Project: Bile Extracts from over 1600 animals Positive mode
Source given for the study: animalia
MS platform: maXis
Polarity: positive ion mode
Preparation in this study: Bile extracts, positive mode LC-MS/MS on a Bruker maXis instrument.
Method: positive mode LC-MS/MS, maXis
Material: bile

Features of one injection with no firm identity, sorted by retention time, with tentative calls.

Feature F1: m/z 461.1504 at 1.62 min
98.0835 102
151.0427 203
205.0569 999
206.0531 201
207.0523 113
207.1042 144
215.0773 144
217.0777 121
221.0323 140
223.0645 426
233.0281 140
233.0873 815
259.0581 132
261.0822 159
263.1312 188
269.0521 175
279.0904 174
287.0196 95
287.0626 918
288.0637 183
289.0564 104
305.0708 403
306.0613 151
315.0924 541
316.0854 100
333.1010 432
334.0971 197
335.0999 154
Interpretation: Neutral losses: C6H10O4 to 315.0924.

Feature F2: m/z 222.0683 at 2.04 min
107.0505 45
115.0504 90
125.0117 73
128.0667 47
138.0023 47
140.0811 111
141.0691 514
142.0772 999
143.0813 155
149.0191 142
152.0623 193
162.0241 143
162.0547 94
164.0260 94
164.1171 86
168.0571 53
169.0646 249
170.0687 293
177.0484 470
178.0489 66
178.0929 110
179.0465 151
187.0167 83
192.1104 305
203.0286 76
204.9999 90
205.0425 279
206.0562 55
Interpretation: Ion formula C12H13ClNO+; adduct and structure open. This scan alone may not settle the call.

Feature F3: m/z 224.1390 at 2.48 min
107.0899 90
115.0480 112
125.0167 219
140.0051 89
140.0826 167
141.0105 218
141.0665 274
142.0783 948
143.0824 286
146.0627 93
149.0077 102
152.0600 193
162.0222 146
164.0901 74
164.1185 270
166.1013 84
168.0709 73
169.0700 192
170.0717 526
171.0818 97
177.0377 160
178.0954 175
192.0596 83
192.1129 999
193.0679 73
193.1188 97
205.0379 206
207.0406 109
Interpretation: Neutral losses: CH4O to 192.1129, C2H4O2 to 164.1185.

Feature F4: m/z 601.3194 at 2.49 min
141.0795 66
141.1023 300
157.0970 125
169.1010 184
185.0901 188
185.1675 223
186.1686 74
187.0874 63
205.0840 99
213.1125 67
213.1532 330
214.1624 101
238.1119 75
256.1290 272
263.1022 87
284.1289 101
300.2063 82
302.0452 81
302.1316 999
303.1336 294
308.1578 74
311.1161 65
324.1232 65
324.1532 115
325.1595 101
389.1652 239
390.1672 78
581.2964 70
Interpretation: Ion C26H45N6O10+, likely [M+H]+ of C26H44N6O10; structure open. Class: Polypeptides. (p = 0.85).
Fragment ions: 389.1652 C15H25N4O8+; 324.1532 C15H22N3O5+; 311.1161 C21H15N2O+; 300.2063 C18H26N3O+; 284.1289 C20H16N2+•; 256.1290 C11H18N3O4+; 185.0901 C6H11N5O2+•; 169.1010 C13H13+; 157.0970 C7H13N2O2+; 141.1023 C7H13N2O+

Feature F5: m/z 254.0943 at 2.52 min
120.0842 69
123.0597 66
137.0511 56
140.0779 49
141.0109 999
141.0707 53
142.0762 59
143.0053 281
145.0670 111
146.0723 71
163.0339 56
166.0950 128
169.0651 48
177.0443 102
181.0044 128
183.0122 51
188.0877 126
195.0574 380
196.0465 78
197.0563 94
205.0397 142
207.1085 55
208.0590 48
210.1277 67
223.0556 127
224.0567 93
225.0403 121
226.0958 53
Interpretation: Tentative composition C13H17ClNO2+.

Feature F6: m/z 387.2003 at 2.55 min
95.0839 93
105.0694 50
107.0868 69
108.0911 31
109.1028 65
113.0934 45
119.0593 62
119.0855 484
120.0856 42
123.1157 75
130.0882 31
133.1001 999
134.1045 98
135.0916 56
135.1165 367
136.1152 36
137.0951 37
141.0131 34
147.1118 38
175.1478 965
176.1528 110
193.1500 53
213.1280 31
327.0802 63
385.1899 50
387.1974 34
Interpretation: Ion C19H31O8+, likely [M+H]+ of C19H30O8; structure open. (p = 0.80).
Fragment ions: 175.1478 C13H19+; 135.1165 C10H15+; 133.1001 C10H13+; 123.1157 C9H15+; 119.0855 C9H11+; 105.0694 C8H9+

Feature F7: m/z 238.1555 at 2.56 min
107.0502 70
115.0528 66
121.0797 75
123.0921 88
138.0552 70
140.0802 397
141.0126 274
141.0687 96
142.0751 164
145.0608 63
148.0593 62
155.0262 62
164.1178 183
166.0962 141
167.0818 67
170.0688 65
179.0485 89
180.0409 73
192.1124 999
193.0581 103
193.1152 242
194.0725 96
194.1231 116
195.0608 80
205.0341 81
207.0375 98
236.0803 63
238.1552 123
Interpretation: Small ions: 166.0962 C8H12N3O+, 138.0552 C7H8NO2+, 123.0921 C7H11N2+, 115.0528 C9H7+.

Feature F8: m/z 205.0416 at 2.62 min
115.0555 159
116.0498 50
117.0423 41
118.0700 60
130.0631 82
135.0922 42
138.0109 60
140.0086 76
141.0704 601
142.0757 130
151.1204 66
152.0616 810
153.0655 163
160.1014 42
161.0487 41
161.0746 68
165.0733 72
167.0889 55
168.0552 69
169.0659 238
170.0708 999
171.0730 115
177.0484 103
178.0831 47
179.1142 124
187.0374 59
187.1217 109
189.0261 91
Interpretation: Tentative composition C12H10ClO+. The call may need more than this one scan.

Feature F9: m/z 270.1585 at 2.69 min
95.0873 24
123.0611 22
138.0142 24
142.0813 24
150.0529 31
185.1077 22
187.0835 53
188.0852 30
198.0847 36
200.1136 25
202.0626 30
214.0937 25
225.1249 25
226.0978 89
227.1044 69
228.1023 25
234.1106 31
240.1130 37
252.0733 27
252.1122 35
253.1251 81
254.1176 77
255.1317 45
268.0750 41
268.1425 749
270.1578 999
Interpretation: Candidate ion formulas, none certain: C16H20N3O+ (score 0.28, explains 38%).

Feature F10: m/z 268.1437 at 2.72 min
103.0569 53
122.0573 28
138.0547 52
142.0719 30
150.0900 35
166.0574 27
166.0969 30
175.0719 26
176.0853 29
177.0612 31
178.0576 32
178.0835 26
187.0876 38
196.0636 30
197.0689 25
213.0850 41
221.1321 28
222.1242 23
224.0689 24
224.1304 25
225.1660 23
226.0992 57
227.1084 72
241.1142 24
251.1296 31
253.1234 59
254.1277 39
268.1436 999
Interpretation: Tentative composition C16H18N3O+. This scan alone may not settle the call.

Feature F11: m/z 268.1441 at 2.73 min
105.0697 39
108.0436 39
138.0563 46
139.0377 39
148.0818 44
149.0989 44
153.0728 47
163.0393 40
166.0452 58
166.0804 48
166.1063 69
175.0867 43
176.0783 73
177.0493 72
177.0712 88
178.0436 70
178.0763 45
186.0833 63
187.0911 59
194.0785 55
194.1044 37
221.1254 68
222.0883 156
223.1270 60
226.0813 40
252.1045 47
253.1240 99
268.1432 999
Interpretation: Tentative composition C16H18N3O+. This scan alone may not settle the call.

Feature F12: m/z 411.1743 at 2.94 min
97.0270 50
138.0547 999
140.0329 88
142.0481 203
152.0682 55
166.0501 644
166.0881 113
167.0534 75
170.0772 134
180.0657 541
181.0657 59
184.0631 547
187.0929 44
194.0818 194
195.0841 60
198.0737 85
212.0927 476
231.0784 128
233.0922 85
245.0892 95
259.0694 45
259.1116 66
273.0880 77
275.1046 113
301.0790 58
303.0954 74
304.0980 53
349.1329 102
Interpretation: Small ions: 140.0329 C6H6NO3+, 138.0547 C7H8NO2+.

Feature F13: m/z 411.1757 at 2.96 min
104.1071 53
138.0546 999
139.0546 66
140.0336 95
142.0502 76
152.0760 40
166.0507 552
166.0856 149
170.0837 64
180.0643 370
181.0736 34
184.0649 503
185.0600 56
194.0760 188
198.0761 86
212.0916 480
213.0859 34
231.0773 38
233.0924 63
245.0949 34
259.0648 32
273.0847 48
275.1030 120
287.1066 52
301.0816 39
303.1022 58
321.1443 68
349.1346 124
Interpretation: Small ions: 142.0502 C6H8NO3+, 140.0336 C6H6NO3+, 139.0546 C11H7+, 138.0546 C7H8NO2+, 104.1071 C5H14NO+.

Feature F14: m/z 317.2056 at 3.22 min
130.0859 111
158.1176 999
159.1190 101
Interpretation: Ion C15H29N2O5+, likely [M+H]+ of C15H28N2O5; structure open. Class: Carboxylic acids and derivatives. This scan alone may not settle the call. (p = 0.91).
Fragment ions: 158.1176 C8H16NO2+; 130.0859 C6H12NO2+

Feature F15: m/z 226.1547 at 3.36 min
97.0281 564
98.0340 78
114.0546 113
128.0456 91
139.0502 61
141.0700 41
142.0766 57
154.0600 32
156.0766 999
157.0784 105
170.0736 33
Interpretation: Small ions: 114.0546 C5H8NO2+, 97.0281 C5H5O2+. Candidate ion formulas, none certain: C11H20N3O2+ (score 0.36, explains 66%).

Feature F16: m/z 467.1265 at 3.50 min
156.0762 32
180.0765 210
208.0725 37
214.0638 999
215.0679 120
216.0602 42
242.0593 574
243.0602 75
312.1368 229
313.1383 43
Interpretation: Candidate ion formulas, none certain: C24H23N2O6S+ (score 0.08, explains 92%).

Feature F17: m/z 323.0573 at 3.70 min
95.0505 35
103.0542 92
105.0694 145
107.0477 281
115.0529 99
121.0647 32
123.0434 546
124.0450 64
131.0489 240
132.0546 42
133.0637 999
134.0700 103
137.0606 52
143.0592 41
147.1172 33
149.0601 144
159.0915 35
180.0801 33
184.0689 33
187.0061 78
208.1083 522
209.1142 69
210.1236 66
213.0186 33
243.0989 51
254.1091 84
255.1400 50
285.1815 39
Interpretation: Ion C15H15O6S+, likely [M+H]+ of C15H14O6S; structure open. This scan alone may not settle the call. (p = 0.76).
Ranked candidates for C15H14O6S [M+H]+: O=S(=O)(O)Oc1ccc(C2COc3cc(O)ccc3C2)cc1 (0.19); something else (0.81)
Fragment ions: 187.0061 C7H7O4S+; 133.0637 C9H9O+; 131.0489 C9H7O+; 123.0434 C7H7O2+; 115.0529 C9H7+; 105.0694 C8H9+; 103.0542 C8H7+

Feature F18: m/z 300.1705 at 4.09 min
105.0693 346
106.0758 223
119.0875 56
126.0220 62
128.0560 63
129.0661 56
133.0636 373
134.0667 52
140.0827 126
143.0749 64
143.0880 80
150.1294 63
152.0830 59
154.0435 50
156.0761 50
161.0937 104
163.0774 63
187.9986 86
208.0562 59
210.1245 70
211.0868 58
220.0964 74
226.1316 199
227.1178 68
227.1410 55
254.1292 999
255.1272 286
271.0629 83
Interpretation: Tentative composition C17H22N3O2+.

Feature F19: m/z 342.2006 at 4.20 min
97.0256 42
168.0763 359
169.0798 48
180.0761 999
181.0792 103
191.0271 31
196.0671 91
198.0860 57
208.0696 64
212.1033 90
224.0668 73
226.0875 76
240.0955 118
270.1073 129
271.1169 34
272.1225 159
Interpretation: Candidate ion formulas, none certain: C16H28N3O5+ (score 0.19, explains 60%).
